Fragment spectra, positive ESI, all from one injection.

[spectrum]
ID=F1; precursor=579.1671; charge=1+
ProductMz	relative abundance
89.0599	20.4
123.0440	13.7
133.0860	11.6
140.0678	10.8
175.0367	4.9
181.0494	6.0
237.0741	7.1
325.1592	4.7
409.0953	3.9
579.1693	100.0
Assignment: C25H32NaO14+; most likely C25H32O14 as [M+Na]+. No structure assigned. A better scan would help confirm this. Eluted at 113 s.
Annotated peaks: 579.1693: precursor | 325.1592: C24H21O+ | 237.0741: C10H14NaO5+ | 181.0494: C9H9O4+ | 175.0367: C8H8NaO3+ | 133.0860: C6H13O3+ | 123.0440: C7H7O2+ | 89.0599: C4H9O2+

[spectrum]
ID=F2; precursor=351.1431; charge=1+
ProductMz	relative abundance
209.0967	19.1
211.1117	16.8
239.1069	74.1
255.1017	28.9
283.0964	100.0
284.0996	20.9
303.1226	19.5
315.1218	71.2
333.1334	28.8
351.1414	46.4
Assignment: Losses from the precursor: H2O to 333.1334, 2 H2O to 315.1218. Candidate ion formulas, none certain: C17H20N4NaO3+ (score 0.12, explains 96%). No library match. Eluted at 113 s.

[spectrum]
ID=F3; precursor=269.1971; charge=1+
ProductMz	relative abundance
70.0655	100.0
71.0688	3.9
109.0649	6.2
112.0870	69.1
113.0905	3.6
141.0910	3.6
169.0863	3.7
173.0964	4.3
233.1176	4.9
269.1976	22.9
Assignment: Best ion formula, uncertain: C13H25N4O2+. Eluted at 113 s.
Annotated peaks: 269.1976: precursor | 112.0870: C5H10N3+ | 109.0649: C7H9O+ | 70.0655: C4H8N+

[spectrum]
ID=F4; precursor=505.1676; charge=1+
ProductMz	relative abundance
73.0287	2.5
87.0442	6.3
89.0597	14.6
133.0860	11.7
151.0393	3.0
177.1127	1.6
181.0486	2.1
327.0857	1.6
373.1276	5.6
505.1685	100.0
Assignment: C23H30NaO11+; most likely C23H30O11 as [M+Na]+. No structure assigned. Another ion of the same compound would help confirm this. Eluted at 114 s.
Annotated peaks: 505.1685: precursor | 327.0857: C16H16NaO6+ | 177.1127: C8H17O4+ | 151.0393: C8H7O3+ | 133.0860: C6H13O3+ | 89.0597: C4H9O2+ | 87.0442: C4H7O2+ | 73.0287: C3H5O2+

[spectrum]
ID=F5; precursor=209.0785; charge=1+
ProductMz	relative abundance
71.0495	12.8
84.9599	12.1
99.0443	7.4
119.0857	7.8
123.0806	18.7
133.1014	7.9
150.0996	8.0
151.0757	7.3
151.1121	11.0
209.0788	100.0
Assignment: C9H14NaO4+; most likely C9H14O4 as [M+Na]+. No structure assigned. Another ion of the same compound would help confirm this. Eluted at 114 s.
Annotated peaks: 209.0788: precursor | 151.0757: C9H11O2+ loss of H3NaO2 | 123.0806: C8H11O+ loss of CH3NaO3 | 99.0443: C5H7O2+ | 71.0495: C4H7O+

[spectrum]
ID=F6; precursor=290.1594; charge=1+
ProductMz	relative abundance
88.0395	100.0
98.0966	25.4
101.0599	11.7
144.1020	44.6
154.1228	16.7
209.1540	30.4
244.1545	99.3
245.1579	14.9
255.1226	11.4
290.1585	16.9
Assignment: C13H24NO6+; most likely C13H23NO6 as [M+H]+. No structure assigned. Class: Carboxylic acids and derivatives. A better scan would help confirm this. Eluted at 114 s.
Annotated peaks: 290.1585: precursor | 255.1226: C13H19O5+ loss of H2O + NH3 | 244.1545: C12H22NO4+ loss of CH2O2 | 154.1228: C9H16NO+ | 144.1020: C7H14NO2+ | 101.0599: C5H9O2+ | 98.0966: C6H12N+ | 88.0395: C3H6NO2+

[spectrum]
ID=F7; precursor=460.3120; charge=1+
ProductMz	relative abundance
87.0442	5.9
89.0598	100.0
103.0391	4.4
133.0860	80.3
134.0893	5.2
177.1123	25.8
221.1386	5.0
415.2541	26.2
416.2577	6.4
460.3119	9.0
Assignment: Tentatively PEG-10EO, CCOCCOCCOCCOCCOCCOCCOCCOCCOCCO (C20H42O10, [M+NH4]+). Class: Organooxygen compounds. Eluted at 114 s.
Annotated peaks: 460.3119: precursor | 415.2541: C18H39O10+ loss of C2H7N | 221.1386: C10H21O5+ | 177.1123: C8H17O4+ | 133.0860: C6H13O3+ | 103.0391: C4H7O3+ | 89.0598: C4H9O2+ | 87.0442: C4H7O2+
Structure candidates for C20H42O10 [M+NH4]+, most likely first: PEG-10EO, CCOCCOCCOCCOCCOCCOCCOCCOCCOCCO 55% | other 45%

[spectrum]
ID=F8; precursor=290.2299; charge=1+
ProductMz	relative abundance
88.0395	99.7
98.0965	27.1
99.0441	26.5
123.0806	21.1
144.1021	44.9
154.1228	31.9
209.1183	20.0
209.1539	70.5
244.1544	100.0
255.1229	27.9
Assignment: Low-mass fragments fit 88.0395 C3H6NO2+. Formula: undetermined. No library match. Eluted at 115 s.

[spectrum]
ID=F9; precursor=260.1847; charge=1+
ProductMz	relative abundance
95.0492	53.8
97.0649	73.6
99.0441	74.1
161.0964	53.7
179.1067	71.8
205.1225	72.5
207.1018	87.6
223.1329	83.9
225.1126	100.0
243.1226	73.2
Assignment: C13H26NO4+; most likely C13H22O4 as [M+NH4]+. No structure assigned. Eluted at 115 s.
Annotated peaks: 179.1067: C11H15O2+ loss of C2H11NO2 | 161.0964: C11H13O+ loss of C2H13NO3 | 99.0441: C5H7O2+ | 97.0649: C6H9O+ | 95.0492: C6H7O+

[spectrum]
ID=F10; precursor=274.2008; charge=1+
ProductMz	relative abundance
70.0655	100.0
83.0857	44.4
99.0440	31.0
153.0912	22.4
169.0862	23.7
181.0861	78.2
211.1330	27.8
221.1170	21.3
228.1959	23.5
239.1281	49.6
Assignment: Best ion formula, uncertain: C14H28NO4+. Eluted at 116 s.
Annotated peaks: 228.1959: C13H26NO2+ loss of CH2O2 | 211.1330: C12H19O3+ loss of C2H9NO | 99.0440: C5H7O2+ | 83.0857: C6H11+

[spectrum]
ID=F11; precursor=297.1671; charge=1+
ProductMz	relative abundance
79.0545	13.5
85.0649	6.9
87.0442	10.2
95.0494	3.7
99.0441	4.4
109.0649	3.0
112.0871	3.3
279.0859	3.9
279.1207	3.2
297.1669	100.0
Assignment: Low-mass fragments fit 87.0442 C4H7O2+, 79.0545 C6H7+. Formula: undetermined. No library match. Eluted at 116 s.

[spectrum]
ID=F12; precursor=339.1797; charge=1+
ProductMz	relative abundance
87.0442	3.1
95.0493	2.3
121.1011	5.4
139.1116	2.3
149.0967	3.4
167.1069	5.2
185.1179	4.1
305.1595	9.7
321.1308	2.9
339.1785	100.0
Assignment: Low-mass fragments fit 121.1011 C9H13+, 87.0442 C4H7O2+. Formula: undetermined. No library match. Eluted at 117 s.

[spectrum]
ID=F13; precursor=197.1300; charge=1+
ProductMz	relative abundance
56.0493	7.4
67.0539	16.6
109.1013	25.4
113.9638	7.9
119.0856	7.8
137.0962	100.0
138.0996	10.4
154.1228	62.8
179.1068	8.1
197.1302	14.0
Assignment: C10H17N2O2+; most likely C10H16N2O2 as [M+H]+. No structure assigned. A better scan would help confirm this. Eluted at 117 s.
Annotated peaks: 197.1302: precursor | 154.1228: C9H16NO+ loss of HNCO | 137.0962: C9H13O+ loss of CH4N2O | 119.0856: C9H11+ loss of CH6N2O2 | 109.1013: C8H13+ loss of C2H4N2O2 | 67.0539: C5H7+ | 56.0493: C3H6N+

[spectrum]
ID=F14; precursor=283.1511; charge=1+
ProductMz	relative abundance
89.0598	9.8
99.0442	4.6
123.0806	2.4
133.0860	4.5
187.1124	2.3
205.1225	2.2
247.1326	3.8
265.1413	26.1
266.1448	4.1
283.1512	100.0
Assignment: C13H24NaO5+; most likely C13H24O5 as [M+Na]+. No structure assigned. A better scan would help confirm this. Eluted at 117 s.
Annotated peaks: 283.1512: precursor | 265.1413: C13H22NaO4+ loss of H2O | 205.1225: C13H17O2+ loss of H7NaO3 | 187.1124: C13H15O+ loss of H9NaO4 | 133.0860: C6H13O3+ | 123.0806: C8H11O+ | 99.0442: C5H7O2+ | 89.0598: C4H9O2+

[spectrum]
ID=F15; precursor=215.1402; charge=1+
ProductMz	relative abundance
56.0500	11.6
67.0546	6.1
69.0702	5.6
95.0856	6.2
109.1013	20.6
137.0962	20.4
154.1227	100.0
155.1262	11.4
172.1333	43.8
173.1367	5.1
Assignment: [M+H]+ of C10H18N2O3, probably Dethiobiotin, CC1NC(=O)NC1CCCCCC(=O)O. Eluted at 118 s.
Annotated peaks: 172.1333: C9H18NO2+ loss of HNCO | 154.1227: C9H16NO+ loss of CH3NO2 | 137.0962: C9H13O+ loss of CH6N2O2 | 109.1013: C8H13+ | 95.0856: C7H11+ | 69.0702: C5H9+ | 67.0546: C5H7+ | 56.0500: C3H6N+
Structure candidates for C10H18N2O3 [M+H]+, most likely first: Dethiobiotin, CC1NC(=O)NC1CCCCCC(=O)O 78% | other 22%

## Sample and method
Source: Homo sapiens
Mass spectrometer: Q Exactive
Method: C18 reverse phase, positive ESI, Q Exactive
Extract: ethanol-water (9:1)
Material: feces
Time: day 3
